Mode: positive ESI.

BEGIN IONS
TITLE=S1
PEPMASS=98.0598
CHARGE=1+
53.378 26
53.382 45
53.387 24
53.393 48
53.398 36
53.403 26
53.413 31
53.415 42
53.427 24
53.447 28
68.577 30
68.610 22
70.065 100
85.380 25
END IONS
The ion is C5H8NO+. Much of the strong signal is not assigned to this ion. tR 3.3 min.

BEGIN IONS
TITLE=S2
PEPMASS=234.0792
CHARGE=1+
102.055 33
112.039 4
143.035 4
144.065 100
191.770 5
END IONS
C9H16NO4S+; most likely C9H15NO4S as [M+H]+. No structure assigned. Likely class: Carboxylic acids and derivatives. (p = 0.86). tR 3.5 min.
Peaks: 102.055: C4H8NO2+; 112.039: C5H6NO2+; 144.065: C6H10NO3+ (loss of C3H6OS)
Chance of each structure for C9H15NO4S [M+H]+: CC=CS(=O)CC(NC(C)=O)C(=O)OC (in silico): 0.10; C=CCS(=O)CC(NC(C)=O)C(=O)OC (in silico): 0.05; not listed: 0.85

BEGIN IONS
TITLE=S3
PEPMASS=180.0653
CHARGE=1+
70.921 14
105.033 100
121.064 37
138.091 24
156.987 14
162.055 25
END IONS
Likely Hippuric acid, O=C(O)CNC(=O)c1ccccc1 (C9H9NO3, [M+H]+). (p = 0.87). tR 3.6 min.
Peaks: 105.033: C7H5O+ benzoyl; 121.064: C8H9O+ (loss of CHNO2); 162.055: C9H8NO2+ (loss of H2O)
Chance of each structure for C9H9NO3 [M+H]+: Hippuric acid, O=C(O)CNC(=O)c1ccccc1: 0.87; not listed: 0.13

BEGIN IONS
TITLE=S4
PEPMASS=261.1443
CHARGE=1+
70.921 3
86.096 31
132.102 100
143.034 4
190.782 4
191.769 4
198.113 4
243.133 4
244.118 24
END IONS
Tentatively 2-[[(4S)-4-amino-4-carboxybutanoyl]amino]hexanoic acid, CCCCC(NC(=O)CCC(N)C(=O)O)C(=O)O or a related isomer (C11H20N2O5, [M+H]+). (p = 0.53). tR 3.9 min.
Peaks: 86.096: C5H12N+; 132.102: C6H14NO2+; 243.133: C11H19N2O4+ (loss of H2O); 244.118: C11H18NO5+ (loss of NH3)

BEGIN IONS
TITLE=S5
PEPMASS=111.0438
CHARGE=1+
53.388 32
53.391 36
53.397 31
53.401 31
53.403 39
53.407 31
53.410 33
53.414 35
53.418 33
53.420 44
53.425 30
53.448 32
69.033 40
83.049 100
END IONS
The ion is C6H7O2+. Much of the strong signal is not assigned to this ion. tR 4.0 min.

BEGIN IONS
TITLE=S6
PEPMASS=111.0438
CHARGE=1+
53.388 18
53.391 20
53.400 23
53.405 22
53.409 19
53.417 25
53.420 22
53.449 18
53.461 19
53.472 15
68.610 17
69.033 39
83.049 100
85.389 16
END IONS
The ion is C6H7O2+. Much of the strong signal is not assigned to this ion. tR 4.0 min.

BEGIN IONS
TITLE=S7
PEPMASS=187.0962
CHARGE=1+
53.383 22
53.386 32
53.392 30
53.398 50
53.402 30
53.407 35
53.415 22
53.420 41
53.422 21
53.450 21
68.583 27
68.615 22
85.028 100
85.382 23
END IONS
C9H15O4+; most likely C9H14O4 as [M+H]+. No structure assigned. Much of the strong signal is not assigned to this ion. tR 4.5 min.

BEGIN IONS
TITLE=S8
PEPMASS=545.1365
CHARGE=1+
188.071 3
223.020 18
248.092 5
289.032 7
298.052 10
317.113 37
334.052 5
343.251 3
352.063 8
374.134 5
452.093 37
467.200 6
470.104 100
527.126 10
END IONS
C21H29N4O9S2+; most likely C21H28N4O9S2 as [M+H]+. No structure assigned. (p = 0.86). tR 4.5 min.
Peaks: 248.092: C13H14NO4+; 452.093: C19H22N3O6S2+ (loss of C2H7NO3); 470.104: C19H24N3O7S2+ (loss of C2H5NO2); 527.126: C21H27N4O8S2+ (loss of H2O)
Chance of each structure for C21H28N4O9S2 [M+H]+: NC(CSSCC(NC(=O)CCC(NC(=O)Cc1ccccc1)C(=O)O)C(=O)NCC(=O)O)C(=O)O (in silico): 0.17; not listed: 0.83

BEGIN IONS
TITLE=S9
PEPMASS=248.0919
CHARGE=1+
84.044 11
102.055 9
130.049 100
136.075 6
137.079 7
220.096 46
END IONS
Ion formula probably C13H14NO4+. (p = 0.75). tR 4.8 min.
Peaks: 84.044: C4H6NO+; 102.055: C4H8NO2+; 130.049: C5H8NO3+; 136.075: C8H10NO+; 220.096: C12H14NO3+ (loss of CO)

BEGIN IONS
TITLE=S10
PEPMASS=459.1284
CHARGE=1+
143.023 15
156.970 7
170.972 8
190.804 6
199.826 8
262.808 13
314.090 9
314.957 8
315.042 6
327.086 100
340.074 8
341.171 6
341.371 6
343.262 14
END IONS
Ion formula probably C16H23N6O8S+. A better scan would help confirm this. (p = 0.72). tR 4.9 min.
Peaks: 156.970: C4HN2O3S+; 314.090: C10H20NO8S+; 327.086: C11H15N6O4S+
Chance of each structure for C16H22N6O8S [M+H]+: CSc1nc(NC(=O)NC(C(=O)O)C(C)O)c2ncn(C3OC(CO)C(O)C3O)c2n1: 0.24; not listed: 0.76

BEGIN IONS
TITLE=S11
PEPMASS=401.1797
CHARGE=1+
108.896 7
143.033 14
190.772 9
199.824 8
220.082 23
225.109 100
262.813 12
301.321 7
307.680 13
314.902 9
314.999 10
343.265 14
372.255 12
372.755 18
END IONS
Ion formula probably C19H29O9+. A better scan would help confirm this. Much of the strong signal is not assigned to this ion. tR 5.0 min.

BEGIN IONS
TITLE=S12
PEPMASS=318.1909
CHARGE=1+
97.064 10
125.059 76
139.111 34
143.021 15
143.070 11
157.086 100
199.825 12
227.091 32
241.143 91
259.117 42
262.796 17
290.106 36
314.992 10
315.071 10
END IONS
Ion formula probably C15H28NO6+. (p = 0.80). tR 5.0 min.
Peaks: 97.064: C6H9O+; 125.059: C7H9O2+; 139.111: C9H15O+; 143.070: C7H11O3+; 157.086: C8H13O3+; 241.143: C13H21O4+ (loss of C2H7NO2); 259.117: C12H19O6+ (loss of C3H9N)

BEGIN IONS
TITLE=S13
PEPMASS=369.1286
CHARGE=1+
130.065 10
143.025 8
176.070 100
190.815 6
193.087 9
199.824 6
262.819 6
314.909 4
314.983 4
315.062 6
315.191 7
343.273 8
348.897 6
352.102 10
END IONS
Ion formula probably C16H21N2O8+. Another ion of the same compound would help confirm this. (p = 0.78). tR 5.7 min.
Peaks: 130.065: C9H8N+; 176.070: C10H10NO2+; 352.102: C16H18NO8+ (loss of NH3)

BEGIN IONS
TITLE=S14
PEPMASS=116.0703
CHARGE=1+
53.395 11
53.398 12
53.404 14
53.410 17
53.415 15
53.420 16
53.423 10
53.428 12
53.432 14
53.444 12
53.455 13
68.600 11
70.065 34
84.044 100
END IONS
C5H10NO2+; most likely C5H9NO2 as [M+H]+. No structure assigned. Much of the strong signal is not assigned to this ion. tR 5.8 min.

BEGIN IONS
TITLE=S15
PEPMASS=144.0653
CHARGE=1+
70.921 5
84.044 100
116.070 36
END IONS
C6H10NO3+; most likely C6H9NO3 as [M+H]+. No structure assigned. (p = 0.90). tR 5.9 min.
Peaks: 84.044: C4H6NO+ (loss of C2H4O2); 116.070: C5H10NO2+ (loss of CO)
Chance of each structure: Methyl L-pyroglutamate, COC(=O)C1CCC(O)=N1 as [M+H]+: 0.28; Glutamic acid gamma methyl ester, COC(=O)CCC(N)C(=O)O as [M+H-H2O]+: 0.05; methyl (2S)-4-oxopyrrolidine-2-carboxylate, COC(=O)C1CC(=O)CN1 as [M+H]+: 0.04; not listed: 0.63

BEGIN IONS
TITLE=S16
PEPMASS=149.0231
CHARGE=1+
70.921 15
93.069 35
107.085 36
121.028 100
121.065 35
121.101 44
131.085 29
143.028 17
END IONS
The ion is C8H5O3+. Much of the strong signal is not assigned to this ion. tR 6.0 min.

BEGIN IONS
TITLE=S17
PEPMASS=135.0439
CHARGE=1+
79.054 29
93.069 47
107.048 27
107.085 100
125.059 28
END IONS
The ion is C8H7O2+. Much of the strong signal is not assigned to this ion. tR 6.4 min.

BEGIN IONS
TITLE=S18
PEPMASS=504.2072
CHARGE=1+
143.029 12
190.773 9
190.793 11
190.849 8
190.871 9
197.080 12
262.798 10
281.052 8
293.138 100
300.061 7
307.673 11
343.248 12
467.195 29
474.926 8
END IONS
Ion formula probably C22H34NO12+. (p = 0.82). tR 6.4 min.
Peaks: 197.080: C10H13O4+; 293.138: C16H21O5+

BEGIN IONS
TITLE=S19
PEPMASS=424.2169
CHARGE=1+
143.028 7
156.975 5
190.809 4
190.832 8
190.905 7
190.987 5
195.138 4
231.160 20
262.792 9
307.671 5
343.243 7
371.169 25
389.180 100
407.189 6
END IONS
Ion formula probably C18H34NO10+. A better scan would help confirm this. (p = 0.78). tR 6.5 min.
Peaks: 195.138: C12H19O2+; 371.169: C18H27O8+ (loss of 2 H2O + NH3); 389.180: C18H29O9+ (loss of H2O + NH3); 407.189: C18H31O10+ (loss of NH3)

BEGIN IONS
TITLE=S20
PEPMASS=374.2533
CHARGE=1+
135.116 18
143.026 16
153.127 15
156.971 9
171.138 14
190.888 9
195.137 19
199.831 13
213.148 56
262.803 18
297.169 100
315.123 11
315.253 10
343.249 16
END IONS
Ion formula probably C19H36NO6+. (p = 0.84). tR 6.7 min.
Peaks: 135.116: C10H15+; 153.127: C10H17O+; 171.138: C10H19O2+; 195.137: C12H19O2+; 213.148: C12H21O3+; 297.169: C16H25O5+ (loss of C3H11NO); 315.253: C18H35O4+ (loss of CHNO2)

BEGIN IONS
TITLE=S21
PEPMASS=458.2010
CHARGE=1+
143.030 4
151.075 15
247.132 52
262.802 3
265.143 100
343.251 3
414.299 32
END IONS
C21H32NO10+; most likely C21H28O10 as [M+NH4]+. No structure assigned. A better scan would help confirm this. (p = 0.77). tR 6.7 min.
Peaks: 151.075: C9H11O2+; 247.132: C15H19O3+; 265.143: C15H21O4+

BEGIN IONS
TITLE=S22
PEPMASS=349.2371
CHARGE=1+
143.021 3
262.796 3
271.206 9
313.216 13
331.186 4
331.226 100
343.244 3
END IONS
C21H33O4+; most likely C21H32O4 as [M+H]+. No structure assigned. (p = 0.86). tR 6.7 min.
Peaks: 271.206: C19H27O+ (loss of C2H6O3); 313.216: C21H29O2+ (loss of 2 H2O); 331.226: C21H31O3+ (loss of H2O)
Chance of each structure for C21H32O4 [M+H]+: CC(=O)C1(O)CCC2C3CCC4CC(O)CCC4(C)C3C(=O)CC21C: 0.36; Alfadolone, CC12CC(=O)C3C(CCC4CC(O)CCC43C)C1CCC2C(=O)CO: 0.27; not listed: 0.37

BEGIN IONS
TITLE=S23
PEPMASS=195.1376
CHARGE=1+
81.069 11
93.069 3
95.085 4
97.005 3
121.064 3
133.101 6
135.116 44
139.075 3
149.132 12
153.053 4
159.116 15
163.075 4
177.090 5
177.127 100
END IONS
The ion is C12H19O2+. A better scan would help confirm this. (p = 0.98). tR 6.8 min.
Peaks: 81.069: C6H9+; 95.085: C7H11+; 133.101: C10H13+ (loss of C2H6O2); 135.116: C10H15+ (loss of C2H4O2); 149.132: C11H17+ (loss of CH2O2); 159.116: C12H15+ (loss of 2 H2O); 177.127: C12H17O+ (loss of H2O)

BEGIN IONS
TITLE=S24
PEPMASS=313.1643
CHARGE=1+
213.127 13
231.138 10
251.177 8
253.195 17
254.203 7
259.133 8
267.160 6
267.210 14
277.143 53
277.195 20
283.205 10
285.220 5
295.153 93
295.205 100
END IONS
The ion is C16H25O6+. A better scan would help confirm this. (p = 0.97). tR 6.8 min.
Peaks: 213.127: C15H17O+; 231.138: C15H19O2+ (loss of CH6O4); 259.133: C16H19O3+ (loss of 3 H2O); 277.143: C16H21O4+ (loss of 2 H2O); 295.153: C16H23O5+ (loss of H2O)

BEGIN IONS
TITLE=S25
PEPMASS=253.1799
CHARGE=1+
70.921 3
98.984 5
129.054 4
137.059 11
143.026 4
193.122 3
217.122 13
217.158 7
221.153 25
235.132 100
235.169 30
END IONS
The ion is C15H25O3+. A better scan would help confirm this. Much of the strong signal is not assigned to this ion. tR 6.9 min.

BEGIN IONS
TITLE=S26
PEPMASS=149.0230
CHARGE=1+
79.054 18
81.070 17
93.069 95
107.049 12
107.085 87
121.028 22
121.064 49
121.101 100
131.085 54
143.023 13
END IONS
Ion formula probably C8H5O3+. A better scan would help confirm this. Much of the strong signal is not assigned to this ion. tR 7.0 min.

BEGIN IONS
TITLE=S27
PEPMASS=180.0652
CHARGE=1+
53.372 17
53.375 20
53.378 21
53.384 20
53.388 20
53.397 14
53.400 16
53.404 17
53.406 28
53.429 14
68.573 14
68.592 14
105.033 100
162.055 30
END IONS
C9H10NO3+; most likely C9H9NO3 as [M+H]+. No structure assigned. Much of the strong signal is not assigned to this ion. tR 7.0 min.

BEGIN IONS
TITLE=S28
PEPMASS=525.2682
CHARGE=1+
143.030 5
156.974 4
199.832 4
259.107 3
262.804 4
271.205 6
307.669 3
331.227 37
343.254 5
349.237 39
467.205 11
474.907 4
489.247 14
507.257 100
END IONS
Ion formula probably C27H41O10+. A better scan would help confirm this. (p = 0.88). tR 7.0 min.
Peaks: 271.205: C19H27O+; 331.227: C21H31O3+; 349.237: C21H33O4+; 489.247: C27H37O8+ (loss of 2 H2O); 507.257: C27H39O9+ (loss of H2O)
Chance of each structure: CC12CC(=O)C3C(CCC4CC(O)CCC43C)C1CCC2C(=O)COC1OC(C(=O)O)C(O)C(O)C1O as [M+H]+: 0.11; Cortolone-3-glucuronide, CC12CC(OC3OC(C(=O)O)C(O)C(O)C3O)CCC1CCC1C2C(=O)CC2(C)C1CCC2(O)C(O)CO as [M+H-H2O]+: 0.06; not listed: 0.83

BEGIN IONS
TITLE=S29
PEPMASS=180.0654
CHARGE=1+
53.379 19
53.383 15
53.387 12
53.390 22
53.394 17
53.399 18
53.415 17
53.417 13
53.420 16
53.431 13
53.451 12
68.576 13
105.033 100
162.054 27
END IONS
C9H10NO3+; most likely C9H9NO3 as [M+H]+. No structure assigned. Much of the strong signal is not assigned to this ion. tR 7.1 min.

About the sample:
Sample origin: Homo sapiens
Mass spectrometer: LTQ Orbitrap
Study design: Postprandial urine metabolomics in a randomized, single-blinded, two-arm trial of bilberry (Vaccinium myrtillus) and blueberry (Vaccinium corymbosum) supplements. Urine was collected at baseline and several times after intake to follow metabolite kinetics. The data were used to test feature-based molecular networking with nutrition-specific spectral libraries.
Time: 24 h
Treatment: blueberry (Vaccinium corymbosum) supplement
Method: positive ionization, DDA, LTQ Orbitrap
Material: urine
Project: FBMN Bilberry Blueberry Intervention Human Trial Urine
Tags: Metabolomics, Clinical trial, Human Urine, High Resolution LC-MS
